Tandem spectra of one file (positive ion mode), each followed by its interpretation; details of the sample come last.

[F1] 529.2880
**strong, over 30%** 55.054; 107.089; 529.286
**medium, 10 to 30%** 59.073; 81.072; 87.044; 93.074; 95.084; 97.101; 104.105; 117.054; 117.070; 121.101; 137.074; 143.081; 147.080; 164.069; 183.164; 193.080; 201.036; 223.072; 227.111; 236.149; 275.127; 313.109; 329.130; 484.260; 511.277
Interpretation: Neutral losses: H2O to 511.277. By mass alone: 121.101 C9H13+, 117.070 C9H9+, 117.054 C5H9O3+, 97.101 C7H13+, 87.044 C4H7O2+, 55.054 C4H7+. Retention 161 s.

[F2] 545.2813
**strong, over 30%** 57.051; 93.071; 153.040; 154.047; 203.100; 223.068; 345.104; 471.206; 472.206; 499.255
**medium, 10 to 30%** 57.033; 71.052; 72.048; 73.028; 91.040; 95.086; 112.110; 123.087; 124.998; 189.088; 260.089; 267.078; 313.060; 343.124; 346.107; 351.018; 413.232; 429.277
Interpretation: By mass alone: 95.086 C7H11+, 93.071 C7H9+, 73.028 C3H5O2+, 57.033 C3H5O+. Retention 166 s.

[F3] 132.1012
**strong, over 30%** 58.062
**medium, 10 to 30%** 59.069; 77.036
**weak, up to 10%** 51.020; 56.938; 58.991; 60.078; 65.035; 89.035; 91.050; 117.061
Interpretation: Ion formula C6H14NO2+; adduct and structure open. This scan alone may not settle the call. Some main peaks are unassigned, so the spectrum may be mixed. Retention 157 s.

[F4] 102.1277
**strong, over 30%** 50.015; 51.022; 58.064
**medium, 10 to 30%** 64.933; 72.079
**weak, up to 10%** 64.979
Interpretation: [M+H]+ of C6H15N, probably Triethylamine, CCN(CC)CC. Retention 163 s.

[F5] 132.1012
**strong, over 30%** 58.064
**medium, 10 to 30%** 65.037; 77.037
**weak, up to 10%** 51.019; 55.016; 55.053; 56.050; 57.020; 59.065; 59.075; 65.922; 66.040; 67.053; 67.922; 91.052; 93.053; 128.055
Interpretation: Ion formula C6H14NO2+; adduct and structure open. This scan alone may not settle the call. Estimated probability 0.98. Retention 171 s.
Peak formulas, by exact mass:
  m/z 55.053 C4H7+ loss of C2H7NO2
  m/z 58.064 C3H8N+ loss of C3H6O2
  m/z 67.053 C5H7+ loss of CH7NO2
Possible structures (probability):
  0.30 Alanine betaine, CC(C(=O)[O-])[N+](C)(C)C as [M+H]+
  0.06 (2-methoxy-2-oxoethyl)-trimethylazanium, COC(=O)C[N+](C)(C)C as [M]+
  0.04 Beta-alanine betaine, C[N+](C)(C)CCC(=O)[O-] as [M+H]+
  0.03 (3-hydroxy-2-oxopropyl)-trimethylazanium, C[N+](C)(C)CC(=O)CO as [M]+
  0.57 none of these

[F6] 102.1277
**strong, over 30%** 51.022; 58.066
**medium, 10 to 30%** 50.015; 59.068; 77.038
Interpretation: [M+H]+ of C6H15N, probably Triethylamine, CCN(CC)CC. Likely class: Organonitrogen compounds. Estimated probability 0.76. Retention 164 s.
Peak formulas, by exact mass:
  m/z 58.066 C3H8N+ loss of C3H8
Possible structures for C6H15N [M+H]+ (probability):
  0.76 Triethylamine, CCN(CC)CC
  0.24 none of these

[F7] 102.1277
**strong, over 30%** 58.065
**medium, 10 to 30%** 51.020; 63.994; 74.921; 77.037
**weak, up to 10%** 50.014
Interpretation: Likely formula C6H15N ([M+H]+, ion C6H16N+). This scan alone may not settle the call. Estimated probability 0.89. Retention 167 s.
Peak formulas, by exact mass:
  m/z 58.065 C3H8N+ loss of C3H8
Possible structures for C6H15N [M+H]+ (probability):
  0.27 Triethylamine, CCN(CC)CC
  0.09 hexylamine, CCCCCCN
  0.08 Dipropylamine, CCCNCCC
  0.08 N,N-dimethylbutylamine, CCCCN(C)C
  0.48 none of these

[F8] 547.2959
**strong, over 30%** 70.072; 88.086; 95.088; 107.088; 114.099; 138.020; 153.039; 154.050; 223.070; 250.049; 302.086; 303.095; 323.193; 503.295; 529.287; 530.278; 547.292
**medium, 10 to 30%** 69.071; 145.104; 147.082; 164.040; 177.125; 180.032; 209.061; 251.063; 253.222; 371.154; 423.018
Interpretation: Neutral losses: H2O to 529.287. By mass alone: 88.086 C3H10N3+, 69.071 C5H9+. Retention 159 s.

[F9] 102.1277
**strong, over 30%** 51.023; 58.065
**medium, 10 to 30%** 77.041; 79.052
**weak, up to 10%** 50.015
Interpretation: Likely formula C6H15N ([M+H]+, ion C6H16N+). Likely class: Organonitrogen compounds. Estimated probability 0.87. Retention 156 s.
Peak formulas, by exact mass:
  m/z 58.065 C3H8N+ loss of C3H8
Possible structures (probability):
  0.41 Triethylamine, CCN(CC)CC as [M+H]+
  0.06 trimethyl(propyl)azanium, CCC[N+](C)(C)C as [M]+
  0.05 N,N-dimethylbutylamine, CCCCN(C)C as [M+H]+
  0.03 hexylamine, CCCCCCN as [M+H]+
  0.45 none of these

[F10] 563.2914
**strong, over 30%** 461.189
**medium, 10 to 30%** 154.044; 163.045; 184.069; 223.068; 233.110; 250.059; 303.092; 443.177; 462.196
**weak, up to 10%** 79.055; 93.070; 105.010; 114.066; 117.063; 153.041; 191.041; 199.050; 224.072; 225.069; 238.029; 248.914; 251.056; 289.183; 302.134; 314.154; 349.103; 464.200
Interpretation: By mass alone: 93.070 C7H9+, 79.055 C6H7+. Retention 166 s.

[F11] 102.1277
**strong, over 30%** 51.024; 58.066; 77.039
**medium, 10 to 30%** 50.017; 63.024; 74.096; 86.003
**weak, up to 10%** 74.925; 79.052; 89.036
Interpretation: Ion formula C6H16N+; adduct and structure open. This scan alone may not settle the call. Retention 168 s.

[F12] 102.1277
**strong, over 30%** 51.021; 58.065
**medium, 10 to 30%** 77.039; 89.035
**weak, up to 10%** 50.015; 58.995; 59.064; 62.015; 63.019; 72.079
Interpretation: Likely formula C6H15N ([M+H]+, ion C6H16N+). Likely class: Organonitrogen compounds. Estimated probability 0.85. Retention 169 s.
Peak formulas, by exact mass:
  m/z 58.065 C3H8N+ loss of C3H8
  m/z 72.079 C4H10N+ loss of C2H6
Possible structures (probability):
  0.41 Triethylamine, CCN(CC)CC as [M+H]+
  0.06 trimethyl(propyl)azanium, CCC[N+](C)(C)C as [M]+
  0.05 N,N-dimethylbutylamine, CCCCN(C)C as [M+H]+
  0.03 hexylamine, CCCCCCN as [M+H]+
  0.45 none of these

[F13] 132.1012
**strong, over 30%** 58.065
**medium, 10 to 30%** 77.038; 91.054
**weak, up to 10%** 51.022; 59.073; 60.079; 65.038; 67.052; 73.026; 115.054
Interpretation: Likely formula C6H13NO2 ([M+H]+, ion C6H14NO2+). This scan alone may not settle the call. Estimated probability 0.82. Retention 171 s.
Peak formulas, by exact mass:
  m/z 51.022 C4H3+ loss of C2H11NO2
  m/z 58.065 C3H8N+ loss of C3H6O2
  m/z 65.038 C5H5+ loss of CH9NO2

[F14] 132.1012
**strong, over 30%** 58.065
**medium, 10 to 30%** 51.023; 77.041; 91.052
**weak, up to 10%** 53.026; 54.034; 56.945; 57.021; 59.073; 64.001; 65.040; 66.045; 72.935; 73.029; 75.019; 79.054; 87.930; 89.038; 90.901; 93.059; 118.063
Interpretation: Likely formula C6H13NO2 ([M+H]+, ion C6H14NO2+). This scan alone may not settle the call. Estimated probability 0.82. Retention 160 s.
Peak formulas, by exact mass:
  m/z 51.023 C4H3+ loss of C2H11NO2
  m/z 54.034 C3H4N+ loss of C3H10O2
  m/z 58.065 C3H8N+ loss of C3H6O2
  m/z 73.029 C3H5O2+ loss of C3H9N
  m/z 79.054 C6H7+ loss of 2 H2O + NH3

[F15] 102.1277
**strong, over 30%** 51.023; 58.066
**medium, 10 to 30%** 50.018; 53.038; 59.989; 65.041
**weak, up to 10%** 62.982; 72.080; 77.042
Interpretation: Likely formula C6H15N ([M+H]+, ion C6H16N+). Retention 158 s.

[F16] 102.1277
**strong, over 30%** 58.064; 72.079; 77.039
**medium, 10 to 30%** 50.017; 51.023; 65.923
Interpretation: Ion formula C6H16N+; adduct and structure open. This scan alone may not settle the call. Some main peaks are unassigned, so the spectrum may be mixed. Retention 159 s.

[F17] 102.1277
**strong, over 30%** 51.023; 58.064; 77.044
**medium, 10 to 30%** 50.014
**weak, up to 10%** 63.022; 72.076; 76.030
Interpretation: Likely formula C6H15N ([M+H]+, ion C6H16N+). Likely class: Organonitrogen compounds. Estimated probability 0.83. Retention 170 s.
Peak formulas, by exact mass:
  m/z 58.064 C3H8N+ loss of C3H8
Possible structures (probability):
  0.41 Triethylamine, CCN(CC)CC as [M+H]+
  0.06 trimethyl(propyl)azanium, CCC[N+](C)(C)C as [M]+
  0.05 N,N-dimethylbutylamine, CCCCN(C)C as [M+H]+
  0.03 hexylamine, CCCCCCN as [M+H]+
  0.45 none of these

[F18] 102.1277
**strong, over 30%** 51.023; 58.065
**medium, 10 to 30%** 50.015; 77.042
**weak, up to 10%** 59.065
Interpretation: Likely formula C6H15N ([M+H]+, ion C6H16N+). Retention 164 s.

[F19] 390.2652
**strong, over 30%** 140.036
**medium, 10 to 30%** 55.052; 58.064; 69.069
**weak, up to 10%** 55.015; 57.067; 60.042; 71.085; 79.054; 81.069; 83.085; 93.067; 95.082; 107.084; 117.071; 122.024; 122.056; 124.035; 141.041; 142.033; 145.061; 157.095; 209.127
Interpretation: Likely formula C20H39NO4S ([M+H]+, ion C20H40NO4S+). Estimated probability 0.79. Retention 156 s.
Peak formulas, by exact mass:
  m/z 58.064 C3H8N+
  m/z 69.069 C5H9+
  m/z 71.085 C5H11+
  m/z 79.054 C6H7+
  m/z 81.069 C6H9+
  m/z 83.085 C6H11+
  m/z 117.071 C9H9+
  m/z 122.024 C6H4NO2+
  m/z 140.036 C3H10NO3S+
  m/z 142.033 C6H8NOS+

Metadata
Organism listed for the study: Marine sponges, algae and tunicates
Study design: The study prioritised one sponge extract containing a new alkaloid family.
Extract: n-BuOH partition of EtOH extract
Method: UPLC-QTOF MS/MS, Agilent 6545
Material: marine sponge n-BuOH extract
Project: Marine Specimens Lab
